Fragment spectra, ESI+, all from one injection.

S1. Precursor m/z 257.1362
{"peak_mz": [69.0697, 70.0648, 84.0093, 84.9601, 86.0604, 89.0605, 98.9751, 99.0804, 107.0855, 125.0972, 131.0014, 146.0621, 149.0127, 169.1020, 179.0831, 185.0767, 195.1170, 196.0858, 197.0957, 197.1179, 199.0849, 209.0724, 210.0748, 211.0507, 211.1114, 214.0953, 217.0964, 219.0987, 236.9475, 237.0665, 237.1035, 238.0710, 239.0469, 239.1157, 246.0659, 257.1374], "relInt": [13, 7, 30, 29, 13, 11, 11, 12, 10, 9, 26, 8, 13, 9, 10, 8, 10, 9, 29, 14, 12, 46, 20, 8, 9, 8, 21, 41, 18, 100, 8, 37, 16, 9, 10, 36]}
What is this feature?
By mass alone: 99.0804 C6H11O+, 86.0604 C4H8NO+, 69.0697 C5H9+. tR 11.0 min.

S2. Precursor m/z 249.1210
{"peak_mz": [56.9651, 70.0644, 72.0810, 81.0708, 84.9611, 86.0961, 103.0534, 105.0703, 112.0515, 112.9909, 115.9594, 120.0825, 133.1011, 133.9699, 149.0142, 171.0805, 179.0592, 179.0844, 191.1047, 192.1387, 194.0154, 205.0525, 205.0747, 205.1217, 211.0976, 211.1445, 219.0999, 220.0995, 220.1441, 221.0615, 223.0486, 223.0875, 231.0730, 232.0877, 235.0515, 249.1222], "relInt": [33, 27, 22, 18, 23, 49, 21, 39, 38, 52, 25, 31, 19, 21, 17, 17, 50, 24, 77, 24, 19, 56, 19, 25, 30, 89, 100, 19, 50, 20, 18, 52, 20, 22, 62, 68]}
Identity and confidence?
By mass alone: 105.0703 C8H9+, 86.0961 C5H12N+, 72.0810 C4H10N+. Often a marker: 86.0961 (leucine or isoleucine immonium); isomers are possible. tR 11.1 min.

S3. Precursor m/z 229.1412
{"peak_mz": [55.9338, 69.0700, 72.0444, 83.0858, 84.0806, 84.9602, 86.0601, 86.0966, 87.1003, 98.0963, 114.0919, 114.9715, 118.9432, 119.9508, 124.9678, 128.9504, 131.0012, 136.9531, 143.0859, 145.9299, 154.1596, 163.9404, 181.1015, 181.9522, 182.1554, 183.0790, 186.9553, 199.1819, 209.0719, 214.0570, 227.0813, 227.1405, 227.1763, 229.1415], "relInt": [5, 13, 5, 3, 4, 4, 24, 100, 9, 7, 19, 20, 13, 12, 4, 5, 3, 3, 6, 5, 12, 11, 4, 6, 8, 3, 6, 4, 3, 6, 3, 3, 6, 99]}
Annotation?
By mass alone: 98.0963 C6H12N+, 86.0966 C5H12N+. Often a marker: 86.0966 (leucine or isoleucine immonium); isomers are possible. tR 11.0 min.

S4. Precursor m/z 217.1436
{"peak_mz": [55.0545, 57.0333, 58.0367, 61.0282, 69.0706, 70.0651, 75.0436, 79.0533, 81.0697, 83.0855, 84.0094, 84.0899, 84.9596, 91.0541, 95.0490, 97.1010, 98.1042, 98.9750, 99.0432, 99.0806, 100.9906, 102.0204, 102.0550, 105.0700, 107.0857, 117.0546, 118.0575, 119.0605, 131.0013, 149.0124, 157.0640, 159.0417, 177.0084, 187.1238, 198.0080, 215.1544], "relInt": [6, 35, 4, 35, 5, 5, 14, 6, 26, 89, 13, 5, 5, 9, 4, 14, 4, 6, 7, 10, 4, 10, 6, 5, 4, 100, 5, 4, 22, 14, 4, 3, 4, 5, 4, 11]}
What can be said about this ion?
Assigned ions: 117.0546 C5H9O3+, 83.0855 C6H11+, 61.0282 C2H5O2+, 57.0333 C3H5O+. C11H21O4+; most likely C11H20O4 as [M+H]+. No structure assigned. Estimated probability 0.87. tR 11.0 min.

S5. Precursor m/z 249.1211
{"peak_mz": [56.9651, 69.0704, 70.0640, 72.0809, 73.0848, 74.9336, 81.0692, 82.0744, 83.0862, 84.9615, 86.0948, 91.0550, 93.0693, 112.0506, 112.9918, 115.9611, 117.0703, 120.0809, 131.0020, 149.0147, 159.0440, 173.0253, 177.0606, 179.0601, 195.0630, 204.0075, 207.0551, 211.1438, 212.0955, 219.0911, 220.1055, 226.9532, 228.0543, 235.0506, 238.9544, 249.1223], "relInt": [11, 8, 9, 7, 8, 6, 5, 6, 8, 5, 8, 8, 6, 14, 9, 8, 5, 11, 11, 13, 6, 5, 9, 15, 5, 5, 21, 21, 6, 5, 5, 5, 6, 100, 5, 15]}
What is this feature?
By mass alone: 120.0809 C8H10N+, 112.0506 C4H6N3O+, 69.0704 C5H9+. tR 11.0 min.

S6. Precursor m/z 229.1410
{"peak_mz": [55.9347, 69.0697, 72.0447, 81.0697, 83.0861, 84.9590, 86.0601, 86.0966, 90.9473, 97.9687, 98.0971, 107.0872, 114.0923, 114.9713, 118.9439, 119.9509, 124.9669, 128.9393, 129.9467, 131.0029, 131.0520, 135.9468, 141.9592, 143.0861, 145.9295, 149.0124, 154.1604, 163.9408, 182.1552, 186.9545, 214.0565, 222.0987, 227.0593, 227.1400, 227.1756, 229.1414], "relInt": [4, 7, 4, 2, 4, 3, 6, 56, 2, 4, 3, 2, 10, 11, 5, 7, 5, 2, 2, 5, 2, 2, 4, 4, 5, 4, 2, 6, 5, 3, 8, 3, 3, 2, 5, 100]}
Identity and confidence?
By mass alone: 86.0966 C5H12N+. Often a marker: 86.0966 (leucine or isoleucine immonium); isomers are possible. tR 10.9 min.

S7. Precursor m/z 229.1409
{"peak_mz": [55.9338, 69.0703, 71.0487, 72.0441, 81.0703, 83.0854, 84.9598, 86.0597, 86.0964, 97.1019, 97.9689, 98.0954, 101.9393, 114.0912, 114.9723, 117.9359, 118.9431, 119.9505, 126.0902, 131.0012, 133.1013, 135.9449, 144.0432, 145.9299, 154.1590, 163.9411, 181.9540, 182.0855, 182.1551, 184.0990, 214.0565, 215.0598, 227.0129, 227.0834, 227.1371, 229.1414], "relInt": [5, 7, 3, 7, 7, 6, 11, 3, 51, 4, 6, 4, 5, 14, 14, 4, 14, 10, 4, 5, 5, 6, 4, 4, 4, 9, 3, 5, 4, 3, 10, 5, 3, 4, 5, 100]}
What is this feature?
By mass alone: 86.0964 C5H12N+. Often a marker: 86.0964 (leucine or isoleucine immonium); isomers are possible. tR 10.9 min.

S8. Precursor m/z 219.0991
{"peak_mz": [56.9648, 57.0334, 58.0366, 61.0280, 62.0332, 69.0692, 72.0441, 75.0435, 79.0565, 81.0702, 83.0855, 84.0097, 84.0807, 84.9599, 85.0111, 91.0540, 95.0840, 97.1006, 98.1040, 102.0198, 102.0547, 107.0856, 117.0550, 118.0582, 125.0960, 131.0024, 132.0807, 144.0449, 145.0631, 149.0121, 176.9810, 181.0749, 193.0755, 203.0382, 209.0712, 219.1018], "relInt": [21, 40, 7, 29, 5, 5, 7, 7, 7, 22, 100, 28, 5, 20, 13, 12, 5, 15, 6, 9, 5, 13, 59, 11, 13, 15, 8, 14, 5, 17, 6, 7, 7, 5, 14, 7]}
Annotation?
[M+Na]+ of C11H16O3, probably Loliolide, CC1(C)CC(O)CC2(C)OC(=O)C=C12. Class: Benzofurans. This ion alone may not settle the call. Estimated probability 0.78. tR 10.9 min.

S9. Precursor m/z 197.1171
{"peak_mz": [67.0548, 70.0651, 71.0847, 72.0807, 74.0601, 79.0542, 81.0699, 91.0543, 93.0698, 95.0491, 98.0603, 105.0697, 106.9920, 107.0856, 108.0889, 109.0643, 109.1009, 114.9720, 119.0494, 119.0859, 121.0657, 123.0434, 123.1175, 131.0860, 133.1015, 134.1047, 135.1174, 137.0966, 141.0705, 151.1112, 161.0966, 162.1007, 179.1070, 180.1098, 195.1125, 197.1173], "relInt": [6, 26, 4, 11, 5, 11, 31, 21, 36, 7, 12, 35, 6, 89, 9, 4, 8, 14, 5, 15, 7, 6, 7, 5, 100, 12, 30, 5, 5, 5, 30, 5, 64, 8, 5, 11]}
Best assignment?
Losses from the precursor: H2O to 179.1070, 2 H2O to 161.0966, CH2O2 + H2O to 133.1015. By mass alone: 133.1015 C10H13+, 107.0856 C8H11+, 93.0698 C7H9+. tR 10.9 min.

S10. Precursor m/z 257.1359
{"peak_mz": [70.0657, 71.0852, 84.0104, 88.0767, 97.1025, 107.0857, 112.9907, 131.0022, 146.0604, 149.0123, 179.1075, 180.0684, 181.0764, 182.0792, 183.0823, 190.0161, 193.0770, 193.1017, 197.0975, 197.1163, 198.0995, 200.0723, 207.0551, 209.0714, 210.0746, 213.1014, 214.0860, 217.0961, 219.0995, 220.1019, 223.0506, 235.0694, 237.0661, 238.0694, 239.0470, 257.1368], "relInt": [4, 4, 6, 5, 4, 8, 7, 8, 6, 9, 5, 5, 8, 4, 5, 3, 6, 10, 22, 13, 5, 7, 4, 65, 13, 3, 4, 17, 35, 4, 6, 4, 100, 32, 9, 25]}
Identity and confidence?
Losses from the precursor: C2H4O2 to 197.1163. By mass alone: 107.0857 C8H11+. tR 10.9 min.

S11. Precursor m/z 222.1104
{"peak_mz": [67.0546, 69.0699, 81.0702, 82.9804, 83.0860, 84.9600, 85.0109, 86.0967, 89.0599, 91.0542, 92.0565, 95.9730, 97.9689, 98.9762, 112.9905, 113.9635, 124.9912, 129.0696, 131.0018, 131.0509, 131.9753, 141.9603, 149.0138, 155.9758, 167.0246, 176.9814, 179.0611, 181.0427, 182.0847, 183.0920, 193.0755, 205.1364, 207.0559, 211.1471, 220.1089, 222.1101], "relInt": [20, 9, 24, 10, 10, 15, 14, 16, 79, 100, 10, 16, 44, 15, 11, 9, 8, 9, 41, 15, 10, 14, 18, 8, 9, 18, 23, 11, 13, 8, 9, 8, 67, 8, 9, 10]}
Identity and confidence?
By mass alone: 89.0599 C4H9O2+, 81.0702 C6H9+, 67.0546 C5H7+. Often a marker: 89.0599 (polyethylene glycol unit); isomers are possible. tR 11.0 min.

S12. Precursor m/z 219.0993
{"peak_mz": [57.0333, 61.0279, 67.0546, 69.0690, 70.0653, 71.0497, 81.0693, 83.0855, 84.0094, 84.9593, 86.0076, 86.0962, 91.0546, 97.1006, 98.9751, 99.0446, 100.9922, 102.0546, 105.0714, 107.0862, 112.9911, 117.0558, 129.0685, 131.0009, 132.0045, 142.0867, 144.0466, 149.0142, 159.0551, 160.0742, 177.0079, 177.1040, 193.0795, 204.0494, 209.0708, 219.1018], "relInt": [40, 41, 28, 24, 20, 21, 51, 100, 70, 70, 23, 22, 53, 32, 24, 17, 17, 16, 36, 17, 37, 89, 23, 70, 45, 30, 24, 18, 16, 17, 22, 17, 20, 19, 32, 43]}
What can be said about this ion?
By mass alone: 91.0546 C7H7+, 83.0855 C6H11+, 57.0333 C3H5O+. Often a marker: 91.0546 (benzyl or tropylium); isomers are possible. tR 10.9 min.

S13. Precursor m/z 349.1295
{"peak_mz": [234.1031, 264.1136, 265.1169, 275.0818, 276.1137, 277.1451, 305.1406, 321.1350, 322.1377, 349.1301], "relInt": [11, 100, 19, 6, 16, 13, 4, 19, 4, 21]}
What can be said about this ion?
Losses from the precursor: CO to 321.1350. Candidate ion formulas, none certain: C19H17N4O3+ (76% of fragment height). tR 11.1 min.

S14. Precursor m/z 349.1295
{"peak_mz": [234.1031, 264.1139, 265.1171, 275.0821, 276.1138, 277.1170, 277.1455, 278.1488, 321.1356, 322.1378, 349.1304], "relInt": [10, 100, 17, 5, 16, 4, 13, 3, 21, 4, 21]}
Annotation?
Losses from the precursor: CO to 321.1356. Candidate ion formulas, none certain: C19H17N4O3+ (72% of fragment height). tR 11.0 min.

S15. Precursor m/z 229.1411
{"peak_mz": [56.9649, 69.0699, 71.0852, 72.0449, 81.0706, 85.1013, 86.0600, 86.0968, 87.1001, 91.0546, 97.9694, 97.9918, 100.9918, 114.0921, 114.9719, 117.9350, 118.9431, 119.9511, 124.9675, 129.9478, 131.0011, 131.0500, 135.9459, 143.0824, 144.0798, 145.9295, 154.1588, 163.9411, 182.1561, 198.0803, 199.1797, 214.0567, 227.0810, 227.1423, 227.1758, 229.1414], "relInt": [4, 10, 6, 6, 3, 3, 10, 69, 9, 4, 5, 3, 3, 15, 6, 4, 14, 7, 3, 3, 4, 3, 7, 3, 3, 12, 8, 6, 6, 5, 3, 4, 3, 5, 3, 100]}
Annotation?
By mass alone: 86.0968 C5H12N+, 71.0852 C5H11+. Often a marker: 86.0968 (leucine or isoleucine immonium); isomers are possible. tR 11.0 min.

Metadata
Organism or sample type: Pseudomonas aurantiaca
Mass spectrometer: maXis
Preparation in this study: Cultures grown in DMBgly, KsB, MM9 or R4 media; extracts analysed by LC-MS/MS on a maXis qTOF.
Run details: strain: PB-St2; medium: KsB
Dataset: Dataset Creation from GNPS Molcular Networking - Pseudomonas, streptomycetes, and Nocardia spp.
